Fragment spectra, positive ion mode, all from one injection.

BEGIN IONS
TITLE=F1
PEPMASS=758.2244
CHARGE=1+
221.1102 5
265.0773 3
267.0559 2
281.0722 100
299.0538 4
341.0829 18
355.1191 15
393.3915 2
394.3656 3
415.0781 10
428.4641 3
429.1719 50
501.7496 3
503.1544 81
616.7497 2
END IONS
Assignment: Likely siloxane background ion. This scan alone may not settle the call. (p = 0.93). tR 1376 s.

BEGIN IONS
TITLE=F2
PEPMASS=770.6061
146.9824 29 C2H5NaO4P+
565.5580 39 C37H73O3+
566.5613 5
587.5398 12 C37H72NaO3+
711.5330 100 C39H77NaO7P+ (loss of C3H9N)
712.5362 15
770.6068 26 C42H86NNaO7P+ (precursor)
END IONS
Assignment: Likely formula C42H86NO7P ([M+Na]+, ion C42H86NNaO7P+). (p = 0.87). tR 1376 s.

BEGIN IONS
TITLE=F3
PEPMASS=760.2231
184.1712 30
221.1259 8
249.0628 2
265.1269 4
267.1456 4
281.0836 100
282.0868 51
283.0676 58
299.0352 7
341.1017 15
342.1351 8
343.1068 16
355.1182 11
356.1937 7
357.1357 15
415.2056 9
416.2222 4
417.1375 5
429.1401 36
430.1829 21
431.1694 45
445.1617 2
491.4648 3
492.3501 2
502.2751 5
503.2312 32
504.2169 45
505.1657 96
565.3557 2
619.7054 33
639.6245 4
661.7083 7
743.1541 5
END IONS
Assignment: Likely siloxane background ion. This scan alone may not settle the call. (p = 0.93). tR 1377 s.

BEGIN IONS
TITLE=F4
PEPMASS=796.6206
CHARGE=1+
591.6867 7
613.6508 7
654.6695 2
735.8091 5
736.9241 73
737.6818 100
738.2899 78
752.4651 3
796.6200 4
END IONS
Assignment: Best ion formula, uncertain: C44H88NNaO7P+. This scan alone may not settle the call. Much of the strong signal is not assigned to this ion. tR 1380 s.

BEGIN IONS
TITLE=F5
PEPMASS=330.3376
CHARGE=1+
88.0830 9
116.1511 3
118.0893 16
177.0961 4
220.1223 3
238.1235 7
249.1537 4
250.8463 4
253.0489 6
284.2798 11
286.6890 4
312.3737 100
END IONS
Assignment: Best ion formula, uncertain: C20H44NO2+. Much of the strong signal is not assigned to this ion. tR 1381 s.

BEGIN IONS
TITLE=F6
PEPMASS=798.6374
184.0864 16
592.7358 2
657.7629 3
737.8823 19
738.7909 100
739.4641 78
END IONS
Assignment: Best ion formula, uncertain: C46H89NO7P+. This scan alone may not settle the call. Much of the strong signal is not assigned to this ion. tR 1382 s.

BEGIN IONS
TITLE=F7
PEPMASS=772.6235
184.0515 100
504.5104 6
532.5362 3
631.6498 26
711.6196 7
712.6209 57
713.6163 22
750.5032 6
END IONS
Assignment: Best ion formula, uncertain: C44H87NO7P+. This scan alone may not settle the call. tR 1386 s.

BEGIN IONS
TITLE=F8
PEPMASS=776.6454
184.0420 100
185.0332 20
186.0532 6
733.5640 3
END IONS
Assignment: Best ion formula, uncertain: C44H89NO7P+. What was isolated is the M+2 isotope of that ion. tR 1389 s.

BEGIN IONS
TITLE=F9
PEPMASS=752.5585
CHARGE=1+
93.0703 4
95.0859 10 C7H11+
97.0652 7 C6H9O+
97.1015 7 C7H13+
107.0859 4
109.1016 8 C8H13+
111.1172 4 C8H15+
120.9665 56
121.1016 9 C9H13+
123.1173 4 C9H15+
135.1174 10 C10H15+
145.9983 13 C2H6NNaO3P+
149.1331 5 C11H17+
164.0090 100 C2H8NNaO4P+
176.9929 4
247.2428 4
250.2538 8 C17H32N+
264.2699 3
265.2535 7 C18H33O+
279.2691 5 C19H35O+
289.2902 4
307.3007 34 C21H39O+
414.2760 6 C20H42NNaO4P+
427.2598 2
441.2393 27 C21H39NaO6P+
445.2707 6 C21H43NaO6P+
469.2708 4
589.5576 31 C39H73O3+
611.5395 26 C39H72NaO3+
629.5499 5 C39H74NaO4+
709.5169 94 C39H75NaO7P+ (loss of C2H5N)
752.5581 13 C41H80NNaO7P+ (precursor)
END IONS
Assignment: Likely formula C41H80NO7P ([M+Na]+, ion C41H80NNaO7P+). This scan alone may not settle the call. (p = 0.78). tR 1393 s.

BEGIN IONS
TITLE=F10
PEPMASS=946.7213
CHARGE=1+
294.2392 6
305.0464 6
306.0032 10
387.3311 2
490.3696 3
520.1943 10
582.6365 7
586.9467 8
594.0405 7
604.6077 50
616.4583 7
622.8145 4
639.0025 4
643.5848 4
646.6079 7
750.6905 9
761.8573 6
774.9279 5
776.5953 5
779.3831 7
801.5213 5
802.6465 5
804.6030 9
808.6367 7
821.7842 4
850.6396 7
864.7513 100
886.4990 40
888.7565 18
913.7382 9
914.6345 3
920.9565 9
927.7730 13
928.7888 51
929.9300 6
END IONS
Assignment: Best ion formula, uncertain: C52H100NO13+. Much of the strong signal is not assigned to this ion. tR 1395 s.

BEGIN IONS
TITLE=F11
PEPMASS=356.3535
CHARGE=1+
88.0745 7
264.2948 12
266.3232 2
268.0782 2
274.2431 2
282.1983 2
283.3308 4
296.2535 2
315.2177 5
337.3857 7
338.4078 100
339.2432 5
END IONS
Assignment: Ion formula C22H46NO2+; adduct and structure open. Much of the strong signal is not assigned to this ion. tR 1397 s.

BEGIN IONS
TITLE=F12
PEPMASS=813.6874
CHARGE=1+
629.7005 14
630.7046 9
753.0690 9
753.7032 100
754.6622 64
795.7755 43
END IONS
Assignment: Probably SM 42:2;O2, C47H93N2O6P, as [M+H]+. This scan alone may not settle the call. (p = 0.76). tR 1399 s.

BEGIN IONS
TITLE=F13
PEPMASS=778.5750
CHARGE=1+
93.0703 4 C7H9+
95.0860 15 C7H11+
97.0653 8 C6H9O+
97.1017 8 C7H13+
107.0861 6 C8H11+
109.1017 11 C8H13+
111.1175 3
120.9667 73
121.1018 10 C9H13+
123.1174 5 C9H15+
135.1175 9 C10H15+
145.9986 14 C2H6NNaO3P+
146.9826 15 C2H5NaO4P+
149.1333 4 C11H17+
164.0092 100 C2H8NNaO4P+
167.9807 5
176.9933 6 C3H7NaO5P+
184.0743 4
250.2551 4
261.2595 4 C19H33+
262.2543 30 C18H32N+
264.2702 3
279.2698 37 C19H35O+
386.2444 7 C18H38NNaO4P+
399.2289 3
417.2400 8 C19H39NaO6P+
469.2708 4
495.2873 28 C25H45NaO6P+
615.5741 24 C41H75O3+
637.5560 34
652.6032 4
653.6072 49
654.6105 23
655.5687 7
735.5335 78 C41H77NaO7P+ (loss of C2H5N)
778.5691 25 C43H82NNaO7P+ (precursor)
END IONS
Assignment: Likely formula C43H82NO7P ([M+Na]+, ion C43H82NNaO7P+). (p = 0.78). tR 1399 s.

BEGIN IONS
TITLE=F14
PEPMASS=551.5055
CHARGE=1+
95.0858 56 C7H11+
97.1015 20 C7H13+
99.0807 1
99.1171 2
109.1015 38 C8H13+
111.1172 6 C8H15+
123.1172 21 C9H15+
125.1329 3 C9H17+
137.1329 11 C10H17+
139.1487 1
151.1486 4 C11H19+
165.1643 3 C12H21+
211.2062 2 C14H27O+
221.2271 6 C16H29+
239.2378 33 C16H31O+
495.2665 1
551.5052 100 C35H67O4+ (precursor)
END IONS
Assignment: Ion formula C35H67O4+; adduct and structure open. Class: Glycerolipids. (p = 1.00). tR 1401 s.

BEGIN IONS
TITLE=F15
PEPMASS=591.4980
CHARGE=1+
127.1567 2
181.0667 2
183.1584 5
279.2983 20
313.3718 42
323.3326 5 C22H43O+
335.3300 100 C21H44NaO+
363.3738 3
448.4219 3
563.7028 3
573.2971 11
574.5493 27
END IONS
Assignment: Best ion formula, uncertain: C35H68NaO5+. This ion alone may not settle the call. (p = 0.69). tR 1401 s.

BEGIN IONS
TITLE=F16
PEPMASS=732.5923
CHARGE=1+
95.0856 4
97.1014 3
99.1172 5 C7H15+
109.1012 3
111.1169 2
113.1330 5 C8H17+
127.1484 3
135.1174 3
183.2117 3
184.0741 50 C5H15NO4P+
247.2416 2
265.2543 7 C18H33O+
308.2966 13 C20H38NO+
323.2940 2
327.3271 3
339.2892 6
340.2942 9
341.2959 5
367.3225 5 C23H43O3+
368.3251 8
369.3294 7
425.3022 3
591.5735 100 C39H75O3+
END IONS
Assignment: Best ion formula, uncertain: C41H83NO7P+. Class: Glycerophospholipids. (p = 0.81). tR 1402 s.

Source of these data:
Organism or sample type: Homo sapiens
Mass spectrometer: LTQ Orbitrap Velos
Preparation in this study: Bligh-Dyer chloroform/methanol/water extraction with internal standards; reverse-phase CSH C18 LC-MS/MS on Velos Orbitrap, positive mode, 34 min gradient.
Treatment: viral protein NSP11 plasmid
Time: 48 h
Strain: HEK293T
Material: cells
Dataset: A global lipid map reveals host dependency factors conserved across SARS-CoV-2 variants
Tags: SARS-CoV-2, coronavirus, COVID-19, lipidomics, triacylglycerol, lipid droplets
